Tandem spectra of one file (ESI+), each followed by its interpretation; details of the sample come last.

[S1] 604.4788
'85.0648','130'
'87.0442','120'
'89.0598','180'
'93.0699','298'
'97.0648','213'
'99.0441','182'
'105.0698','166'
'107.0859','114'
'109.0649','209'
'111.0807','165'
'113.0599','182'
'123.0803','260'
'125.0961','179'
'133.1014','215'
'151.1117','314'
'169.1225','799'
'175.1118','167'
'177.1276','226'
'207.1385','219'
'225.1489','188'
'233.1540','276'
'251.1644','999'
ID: Ion formula probably C33H66NO8+. Observed at 11.7 min.
Peaks:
- 251.1644 C15H23O3+
- 233.1540 C15H21O2+
- 225.1489 C13H21O3+
- 207.1385 C13H19O2+
- 177.1276 C12H17O+
- 175.1118 C12H15O+
- 169.1225 C10H17O2+
- 151.1117 C10H15O+
- 133.1014 C10H13+
- 125.0961 C8H13O+
- 123.0803 C8H11O+
- 113.0599 C6H9O2+
- 111.0807 C7H11O+
- 109.0649 C7H9O+
- 107.0859 C8H11+
- 105.0698 C8H9+
- 99.0441 C5H7O2+
- 97.0648 C6H9O+
- 93.0699 C7H9+
- 87.0442 C4H7O2+
- 85.0648 C5H9O+
Candidates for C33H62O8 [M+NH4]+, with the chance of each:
- PM-toxin B, CCCCCC(O)CC(=O)CCCCCC(O)CC(=O)CCCCCC(O)CC(=O)CCCCCC(O)CC(C)O (44%)
- other (56%)

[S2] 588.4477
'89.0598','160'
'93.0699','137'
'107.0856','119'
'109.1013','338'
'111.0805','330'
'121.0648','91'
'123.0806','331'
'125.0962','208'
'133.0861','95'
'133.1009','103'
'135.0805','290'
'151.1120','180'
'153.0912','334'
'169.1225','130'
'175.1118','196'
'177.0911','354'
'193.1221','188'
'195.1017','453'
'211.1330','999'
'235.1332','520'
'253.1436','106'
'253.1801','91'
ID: Ion formula probably C32H62NO8+. The call may need more than this one scan. Observed at 11.8 min.
Peaks:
- 253.1801 C15H25O3+
- 253.1436 C14H21O4+
- 235.1332 C14H19O3+
- 211.1330 C12H19O3+
- 195.1017 C11H15O3+
- 193.1221 C12H17O2+
- 177.0911 C11H13O2+
- 175.1118 C12H15O+
- 169.1225 C10H17O2+
- 153.0912 C9H13O2+
- 151.1120 C10H15O+
- 135.0805 C9H11O+
- 133.1009 C10H13+
- 125.0962 C8H13O+
- 123.0806 C8H11O+
- 121.0648 C8H9O+
- 111.0805 C7H11O+
- 109.1013 C8H13+
- 107.0856 C8H11+
- 93.0699 C7H9+

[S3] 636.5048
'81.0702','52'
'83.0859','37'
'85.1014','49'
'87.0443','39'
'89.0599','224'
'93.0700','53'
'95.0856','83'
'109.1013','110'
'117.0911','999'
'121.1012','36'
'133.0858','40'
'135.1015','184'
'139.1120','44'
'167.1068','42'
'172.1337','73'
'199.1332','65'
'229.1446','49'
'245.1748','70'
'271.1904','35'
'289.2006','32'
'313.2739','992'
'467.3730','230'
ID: Tentative formulas, best first: C34H70NO9+ (score 0.69, explains 90%). Assuming C34H70NO9+: peaks explained: 313.2739 C19H37O3+, 245.1748 C13H25O4+, 199.1332 C11H19O3+, 172.1337 C9H18NO2+, 167.1068 C10H15O2+, 139.1120 C9H15O+, 135.1015 C6H15O3+, 117.0911 C6H13O2+, 109.1013 C8H13+, 95.0856 C7H11+, 93.0700 C7H9+, 85.1014 C6H13+, 81.0702 C6H9+. Observed at 11.8 min.

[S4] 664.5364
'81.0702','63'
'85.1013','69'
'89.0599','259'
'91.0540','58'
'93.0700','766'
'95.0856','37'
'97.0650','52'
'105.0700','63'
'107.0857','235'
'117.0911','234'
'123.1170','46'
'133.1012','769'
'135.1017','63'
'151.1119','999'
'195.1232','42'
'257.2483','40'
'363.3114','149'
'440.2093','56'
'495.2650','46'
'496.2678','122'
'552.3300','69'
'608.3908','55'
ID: Tentative formulas, best first: C36H74NO9+ (score 0.72, explains 83%). If right, neutral C36H70O9, [M+NH4]+. Assuming C36H74NO9+: assigned ions: 363.3114 C20H43O5+, 195.1232 C8H19O5+, 151.1119 C10H15O+, 135.1017 C6H15O3+, 133.1012 C10H13+, 123.1170 C9H15+, 117.0911 C6H13O2+, 107.0857 C8H11+, 105.0700 C8H9+, 97.0650 C6H9O+, 93.0700 C7H9+, 91.0540 C7H7+, 85.1013 C6H13+, 81.0702 C6H9+. Observed at 11.8 min.

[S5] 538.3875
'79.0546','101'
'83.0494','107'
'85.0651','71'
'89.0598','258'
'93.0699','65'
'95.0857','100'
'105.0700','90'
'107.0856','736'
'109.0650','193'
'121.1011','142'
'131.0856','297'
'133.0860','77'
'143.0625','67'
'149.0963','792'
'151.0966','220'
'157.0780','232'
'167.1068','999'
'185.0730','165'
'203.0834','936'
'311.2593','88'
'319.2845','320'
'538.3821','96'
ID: Tentative formulas, best first: C27H57NO7P+ (score 0.77, explains 100%). If right, neutral C27H56NO7P, [M+H]+. Assuming C27H57NO7P+: assigned ions: 319.2845 C18H39O4+, 311.2593 C19H35O3+, 203.0834 C9H16O3P+, 167.1068 C10H15O2+, 151.0966 C6H15O4+, 149.0963 C10H13O+, 131.0856 C10H11+, 121.1011 C9H13+, 109.0650 C7H9O+, 107.0856 C8H11+, 105.0700 C8H9+, 95.0857 C7H11+, 93.0699 C7H9+, 85.0651 C5H9O+, 83.0494 C5H7O+, 79.0546 C6H7+. Observed at 11.8 min.

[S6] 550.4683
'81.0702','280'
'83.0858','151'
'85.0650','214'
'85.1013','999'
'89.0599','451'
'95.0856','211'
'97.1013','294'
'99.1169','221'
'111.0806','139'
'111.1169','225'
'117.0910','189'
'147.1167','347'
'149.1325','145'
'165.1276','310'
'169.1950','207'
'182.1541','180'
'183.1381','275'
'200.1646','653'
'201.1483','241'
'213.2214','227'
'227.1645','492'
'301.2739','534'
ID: Ion formula probably C30H64NO7+. This ion alone may not settle the call. Observed at 11.8 min.
Peaks:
- 301.2739 C18H37O3+
- 227.1645 C13H23O3+
- 213.2214 C14H29O+
- 201.1483 C11H21O3+
- 200.1646 C11H22NO2+
- 183.1381 C11H19O2+
- 182.1541 C11H20NO+
- 169.1950 C12H25+
- 165.1276 C11H17O+
- 149.1325 C11H17+
- 147.1167 C11H15+
- 117.0910 C6H13O2+
- 111.1169 C8H15+
- 111.0806 C7H11O+
- 99.1169 C7H15+
- 97.1013 C7H13+
- 95.0856 C7H11+
- 85.1013 C6H13+
- 85.0650 C5H9O+
- 83.0858 C6H11+
- 81.0702 C6H9+

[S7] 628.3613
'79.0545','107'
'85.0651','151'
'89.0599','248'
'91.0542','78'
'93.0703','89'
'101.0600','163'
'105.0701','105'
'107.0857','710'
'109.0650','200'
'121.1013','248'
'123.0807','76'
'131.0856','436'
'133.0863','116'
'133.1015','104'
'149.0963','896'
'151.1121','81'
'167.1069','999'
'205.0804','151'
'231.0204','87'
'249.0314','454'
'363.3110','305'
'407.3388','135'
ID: Tentative formulas, best first: C32H55NO9P+ (score 0.74, explains 96%). Assuming C32H55NO9P+: peaks explained: 363.3110 C20H43O5+, 249.0314 C12H10O4P+, 231.0204 C12H8O3P+, 167.1069 C10H15O2+, 151.1121 C10H15O+, 149.0963 C10H13O+, 133.1015 C10H13+, 131.0856 C10H11+, 123.0807 C8H11O+, 121.1013 C9H13+, 109.0650 C7H9O+, 107.0857 C8H11+, 105.0701 C8H9+, 101.0600 C5H9O2+, 93.0703 C7H9+, 91.0542 C7H7+, 85.0651 C5H9O+, 79.0545 C6H7+. Observed at 11.8 min.

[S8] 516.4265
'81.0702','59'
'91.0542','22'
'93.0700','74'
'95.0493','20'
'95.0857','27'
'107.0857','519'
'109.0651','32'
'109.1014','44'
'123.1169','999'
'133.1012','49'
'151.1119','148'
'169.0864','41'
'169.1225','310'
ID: Ion formula probably C29H58NO6+. The call may need more than this one scan. Observed at 11.8 min.
Peaks:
- 169.1225 C10H17O2+
- 169.0864 C9H13O3+
- 151.1119 C10H15O+
- 133.1012 C10H13+
- 123.1169 C9H15+
- 109.1014 C8H13+
- 107.0857 C8H11+
- 93.0700 C7H9+
- 81.0702 C6H9+

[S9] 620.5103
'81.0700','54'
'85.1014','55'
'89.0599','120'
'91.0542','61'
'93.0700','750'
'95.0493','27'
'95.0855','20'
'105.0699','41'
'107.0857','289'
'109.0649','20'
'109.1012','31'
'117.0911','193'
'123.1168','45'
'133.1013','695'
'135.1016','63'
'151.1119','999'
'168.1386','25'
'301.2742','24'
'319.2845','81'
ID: Ion formula probably C34H70NO8+. Observed at 11.8 min.
Peaks:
- 319.2845 C18H39O4+
- 151.1119 C10H15O+
- 135.1016 C6H15O3+
- 133.1013 C10H13+
- 123.1168 C9H15+
- 117.0911 C6H13O2+
- 107.0857 C8H11+
- 105.0699 C8H9+
- 93.0700 C7H9+
- 91.0542 C7H7+
- 85.1014 C6H13+
- 81.0700 C6H9+

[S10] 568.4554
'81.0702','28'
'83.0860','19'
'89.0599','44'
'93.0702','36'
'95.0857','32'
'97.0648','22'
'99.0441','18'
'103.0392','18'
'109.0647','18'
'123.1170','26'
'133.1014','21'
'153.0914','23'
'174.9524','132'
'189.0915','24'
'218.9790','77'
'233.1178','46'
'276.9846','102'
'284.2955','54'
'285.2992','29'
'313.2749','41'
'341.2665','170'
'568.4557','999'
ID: Fragments with one fitting formula: 153.0914 C9H13O2+, 133.1014 C10H13+, 123.1170 C9H15+, 109.0647 C7H9O+, 103.0392 C4H7O3+, 99.0441 C5H7O2+, 97.0648 C6H9O+, 95.0857 C7H11+, 93.0702 C7H9+, 89.0599 C4H9O2+, 83.0860 C6H11+, 81.0702 C6H9+. Observed at 11.8 min.

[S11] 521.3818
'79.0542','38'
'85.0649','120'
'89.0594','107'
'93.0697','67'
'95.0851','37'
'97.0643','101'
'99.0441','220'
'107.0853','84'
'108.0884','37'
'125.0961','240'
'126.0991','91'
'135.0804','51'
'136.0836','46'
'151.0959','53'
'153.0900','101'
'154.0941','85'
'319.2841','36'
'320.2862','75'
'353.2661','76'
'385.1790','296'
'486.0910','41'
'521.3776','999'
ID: Fragments with one fitting formula: 135.0804 C9H11O+, 125.0961 C8H13O+, 107.0853 C8H11+, 99.0441 C5H7O2+, 95.0851 C7H11+, 93.0697 C7H9+, 89.0594 C4H9O2+, 85.0649 C5H9O+, 79.0542 C6H7+. Observed at 11.8 min.

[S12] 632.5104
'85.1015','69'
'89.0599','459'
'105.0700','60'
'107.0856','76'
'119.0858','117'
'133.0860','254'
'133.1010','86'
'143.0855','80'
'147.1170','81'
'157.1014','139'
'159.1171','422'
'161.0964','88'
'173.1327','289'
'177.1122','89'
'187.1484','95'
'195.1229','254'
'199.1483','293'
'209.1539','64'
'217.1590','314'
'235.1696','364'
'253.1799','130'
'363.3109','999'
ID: C35H70NO8+; most likely C35H66O8 as [M+NH4]+. No structure assigned. Observed at 11.8 min.
Peaks:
- 363.3109 C20H43O5+
- 253.1799 C15H25O3+
- 235.1696 C15H23O2+
- 217.1590 C15H21O+
- 209.1539 C13H21O2+
- 199.1483 C15H19+
- 195.1229 C8H19O5+
- 187.1484 C14H19+
- 173.1327 C13H17+
- 161.0964 C11H13O+
- 159.1171 C12H15+
- 157.1014 C12H13+
- 147.1170 C11H15+
- 143.0855 C11H11+
- 133.1010 C10H13+
- 119.0858 C9H11+
- 107.0856 C8H11+
- 105.0700 C8H9+
- 85.1015 C6H13+

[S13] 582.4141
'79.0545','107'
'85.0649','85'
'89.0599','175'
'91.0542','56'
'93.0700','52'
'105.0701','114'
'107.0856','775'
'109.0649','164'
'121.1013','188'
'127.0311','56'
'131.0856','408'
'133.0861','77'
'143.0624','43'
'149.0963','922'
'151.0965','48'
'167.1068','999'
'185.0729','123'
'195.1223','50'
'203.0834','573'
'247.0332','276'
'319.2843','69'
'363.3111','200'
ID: Tentative formulas, best first: C29H61NO8P+ (score 0.76, explains 100%). If right, neutral C29H60NO8P, [M+H]+. Assuming C29H61NO8P+: main product ions: 363.3111 C20H43O5+, 319.2843 C18H39O4+, 203.0834 C9H16O3P+, 195.1223 C8H19O5+, 167.1068 C10H15O2+, 151.0965 C6H15O4+, 149.0963 C10H13O+, 131.0856 C10H11+, 121.1013 C9H13+, 109.0649 C7H9O+, 107.0856 C8H11+, 105.0701 C8H9+, 93.0700 C7H9+, 91.0542 C7H7+, 85.0649 C5H9O+, 79.0545 C6H7+. Observed at 11.9 min.

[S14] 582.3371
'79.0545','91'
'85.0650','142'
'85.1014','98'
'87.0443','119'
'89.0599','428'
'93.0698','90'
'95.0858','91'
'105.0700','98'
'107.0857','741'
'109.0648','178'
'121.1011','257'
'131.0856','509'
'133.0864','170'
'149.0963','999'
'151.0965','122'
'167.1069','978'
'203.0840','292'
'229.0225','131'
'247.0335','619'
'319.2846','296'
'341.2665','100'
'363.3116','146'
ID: Fragments with one fitting formula: 151.0965 C6H15O4+, 149.0963 C10H13O+, 133.0864 C6H13O3+, 131.0856 C10H11+, 121.1011 C9H13+, 109.0648 C7H9O+, 107.0857 C8H11+, 105.0700 C8H9+, 95.0858 C7H11+, 93.0698 C7H9+, 89.0599 C4H9O2+, 87.0443 C4H7O2+, 85.1014 C6H13+, 85.0650 C5H9O+, 79.0545 C6H7+. Observed at 11.9 min.

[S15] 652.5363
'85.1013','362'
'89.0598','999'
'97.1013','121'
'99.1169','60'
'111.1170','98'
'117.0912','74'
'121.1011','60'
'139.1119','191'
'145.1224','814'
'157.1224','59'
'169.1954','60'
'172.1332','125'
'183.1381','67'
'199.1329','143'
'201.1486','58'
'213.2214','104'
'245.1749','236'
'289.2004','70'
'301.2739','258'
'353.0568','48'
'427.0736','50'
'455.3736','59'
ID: Tentative formulas, best first: C35H74NO9+ (score 0.61, explains 97%). Assuming C35H74NO9+: peaks explained: 301.2739 C18H37O3+, 289.2004 C15H29O5+, 245.1749 C13H25O4+, 213.2214 C14H29O+, 201.1486 C11H21O3+, 199.1329 C11H19O3+, 183.1381 C11H19O2+, 172.1332 C9H18NO2+, 169.1954 C12H25+, 157.1224 C9H17O2+, 145.1224 C8H17O2+, 139.1119 C9H15O+, 121.1011 C9H13+, 117.0912 C6H13O2+, 111.1170 C8H15+, 99.1169 C7H15+, 97.1013 C7H13+, 85.1013 C6H13+. Observed at 11.9 min.

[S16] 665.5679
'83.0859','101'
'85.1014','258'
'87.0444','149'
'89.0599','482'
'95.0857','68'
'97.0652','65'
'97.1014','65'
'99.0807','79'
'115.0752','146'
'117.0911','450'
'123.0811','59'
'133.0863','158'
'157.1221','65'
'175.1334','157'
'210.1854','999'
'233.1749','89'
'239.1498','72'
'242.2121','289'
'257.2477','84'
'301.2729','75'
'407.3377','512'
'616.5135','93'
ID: Tentative formulas, best first: C36H77N2O8+ (score 0.08, explains 100%). Fragments with one fitting formula: 157.1221 C9H17O2+, 133.0863 C6H13O3+, 123.0811 C8H11O+, 117.0911 C6H13O2+, 115.0752 C6H11O2+, 99.0807 C6H11O+, 97.1014 C7H13+, 97.0652 C6H9O+, 95.0857 C7H11+, 89.0599 C4H9O2+, 87.0444 C4H7O2+, 85.1014 C6H13+, 83.0859 C6H11+. Observed at 12.0 min.

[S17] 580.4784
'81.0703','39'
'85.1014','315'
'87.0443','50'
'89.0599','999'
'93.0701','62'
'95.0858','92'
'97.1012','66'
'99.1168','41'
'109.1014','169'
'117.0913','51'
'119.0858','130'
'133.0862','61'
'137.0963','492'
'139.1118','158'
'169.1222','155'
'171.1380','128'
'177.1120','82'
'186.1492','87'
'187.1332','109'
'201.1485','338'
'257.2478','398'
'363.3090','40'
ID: Ion formula probably C31H66NO8+. Observed at 12.0 min.
Peaks:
- 257.2478 C16H33O2+
- 201.1485 C11H21O3+
- 187.1332 C10H19O3+
- 186.1492 C10H20NO2+
- 171.1380 C10H19O2+
- 169.1222 C10H17O2+
- 139.1118 C9H15O+
- 137.0963 C9H13O+
- 119.0858 C9H11+
- 117.0913 C6H13O2+
- 109.1014 C8H13+
- 99.1168 C7H15+
- 97.1012 C7H13+
- 95.0858 C7H11+
- 93.0701 C7H9+
- 87.0443 C4H7O2+
- 85.1014 C6H13+

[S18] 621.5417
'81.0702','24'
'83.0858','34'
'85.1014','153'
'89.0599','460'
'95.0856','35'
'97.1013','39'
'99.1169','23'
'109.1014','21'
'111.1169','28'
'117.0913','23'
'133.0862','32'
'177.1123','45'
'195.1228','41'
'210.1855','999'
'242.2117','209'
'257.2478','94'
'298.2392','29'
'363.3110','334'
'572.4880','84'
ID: Tentative formulas, best first: C34H73N2O7+ (score 0.43, explains 100%). Fragments with one fitting formula: 89.0599 C4H9O2+, 85.1014 C6H13+. Observed at 12.0 min.

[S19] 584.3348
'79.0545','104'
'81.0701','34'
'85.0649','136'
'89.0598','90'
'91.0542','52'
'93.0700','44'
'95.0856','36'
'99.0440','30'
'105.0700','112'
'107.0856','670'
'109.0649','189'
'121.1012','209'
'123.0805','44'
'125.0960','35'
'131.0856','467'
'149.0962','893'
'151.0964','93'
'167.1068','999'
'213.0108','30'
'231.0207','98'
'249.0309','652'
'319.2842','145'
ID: Tentative formulas, best first: C30H51NO8P+ (score 0.50, explains 100%). Assuming C30H51NO8P+: assigned ions: 319.2842 C18H39O4+, 249.0309 C12H10O4P+, 231.0207 C12H8O3P+, 167.1068 C10H15O2+, 151.0964 C6H15O4+, 149.0962 C10H13O+, 131.0856 C10H11+, 123.0805 C8H11O+, 121.1012 C9H13+, 109.0649 C7H9O+, 107.0856 C8H11+, 105.0700 C8H9+, 93.0700 C7H9+, 91.0542 C7H7+, 85.0649 C5H9O+, 79.0545 C6H7+. Observed at 12.0 min.

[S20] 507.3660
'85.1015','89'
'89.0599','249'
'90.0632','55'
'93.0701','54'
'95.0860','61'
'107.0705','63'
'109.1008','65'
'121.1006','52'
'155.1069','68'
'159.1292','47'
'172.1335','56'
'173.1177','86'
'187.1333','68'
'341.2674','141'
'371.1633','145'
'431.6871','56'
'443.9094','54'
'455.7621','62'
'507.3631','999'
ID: Ion formula probably C28H52NaO6+. Observed at 12.1 min.
Peaks:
- 507.3631 precursor
- 187.1333 C10H19O3+
- 173.1177 C9H17O3+
- 155.1069 C9H15O2+
- 121.1006 C9H13+
- 109.1008 C8H13+
- 107.0705 C4H11O3+
- 95.0860 C7H11+
- 93.0701 C7H9+
- 85.1015 C6H13+

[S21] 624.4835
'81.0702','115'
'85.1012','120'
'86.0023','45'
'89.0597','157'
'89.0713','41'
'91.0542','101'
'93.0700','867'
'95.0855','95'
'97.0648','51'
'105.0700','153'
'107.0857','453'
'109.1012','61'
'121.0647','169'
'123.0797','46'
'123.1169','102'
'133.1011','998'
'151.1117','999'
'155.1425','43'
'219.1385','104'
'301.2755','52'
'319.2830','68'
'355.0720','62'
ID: Ion formula probably C36H66NO7+. Observed at 12.1 min.
Peaks:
- 219.1385 C14H19O2+
- 155.1425 C10H19O+
- 151.1117 C10H15O+
- 133.1011 C10H13+
- 123.1169 C9H15+
- 123.0797 C8H11O+
- 121.0647 C8H9O+
- 109.1012 C8H13+
- 107.0857 C8H11+
- 105.0700 C8H9+
- 97.0648 C6H9O+
- 95.0855 C7H11+
- 93.0700 C7H9+
- 91.0542 C7H7+
- 85.1012 C6H13+
- 81.0702 C6H9+

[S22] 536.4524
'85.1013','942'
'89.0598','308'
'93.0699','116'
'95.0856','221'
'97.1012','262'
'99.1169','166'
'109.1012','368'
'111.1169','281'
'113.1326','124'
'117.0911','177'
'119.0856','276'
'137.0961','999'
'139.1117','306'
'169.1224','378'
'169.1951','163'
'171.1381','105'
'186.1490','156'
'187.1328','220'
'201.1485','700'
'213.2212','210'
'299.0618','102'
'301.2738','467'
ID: Reads as siloxane background ion. A better scan would help confirm this. Observed at 12.1 min.

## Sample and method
Mass spectrometer: Q Exactive
Run details: run type: blank
Project: DOM - Patagonia Fjord
